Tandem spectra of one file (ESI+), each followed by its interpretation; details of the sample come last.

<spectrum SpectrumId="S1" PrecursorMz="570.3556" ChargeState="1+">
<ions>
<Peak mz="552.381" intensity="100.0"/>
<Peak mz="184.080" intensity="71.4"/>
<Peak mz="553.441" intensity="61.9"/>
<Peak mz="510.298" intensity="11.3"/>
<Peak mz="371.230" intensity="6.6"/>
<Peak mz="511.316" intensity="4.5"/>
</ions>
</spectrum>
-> Ion formula probably C30H53NO7P+. A better scan would help confirm this. Much of the strong signal is not assigned to this ion. tR 7.2 min.

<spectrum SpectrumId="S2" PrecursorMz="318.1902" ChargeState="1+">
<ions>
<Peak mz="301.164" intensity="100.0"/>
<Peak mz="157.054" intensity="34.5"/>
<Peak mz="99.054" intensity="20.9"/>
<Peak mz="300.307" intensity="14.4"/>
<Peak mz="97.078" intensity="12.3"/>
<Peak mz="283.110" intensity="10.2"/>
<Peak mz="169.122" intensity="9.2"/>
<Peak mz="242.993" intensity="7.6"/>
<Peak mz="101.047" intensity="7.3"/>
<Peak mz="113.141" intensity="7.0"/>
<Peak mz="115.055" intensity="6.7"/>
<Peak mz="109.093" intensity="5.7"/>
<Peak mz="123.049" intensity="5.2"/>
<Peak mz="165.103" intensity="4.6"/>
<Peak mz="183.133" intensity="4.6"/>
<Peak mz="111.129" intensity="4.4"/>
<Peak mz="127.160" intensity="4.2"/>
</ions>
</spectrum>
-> Ion formula probably C15H28NO6+. Estimated probability 0.77. tR 7.2 min.
Fragment ions: 301.164 = C15H25O6+; 169.122 = C10H17O2+; 115.055 = C9H7+

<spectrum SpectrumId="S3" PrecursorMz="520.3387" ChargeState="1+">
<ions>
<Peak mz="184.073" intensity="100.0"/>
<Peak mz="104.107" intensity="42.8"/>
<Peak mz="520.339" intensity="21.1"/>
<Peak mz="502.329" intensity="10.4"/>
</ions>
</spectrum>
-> Likely formula C26H50NO7P ([M+H]+, ion C26H51NO7P+). Class: Glycerophospholipids. Estimated probability 0.97. tR 7.2 min.
Fragment ions: 520.339 = precursor; 502.329 = C26H49NO6P+; 184.073 = C5H15NO4P+; 104.107 = C5H14NO+

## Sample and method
Acquired on: LTQ Velos ETD
Method: LC-MS/MS lipidomics, positive mode
Run type: pooled QC
Data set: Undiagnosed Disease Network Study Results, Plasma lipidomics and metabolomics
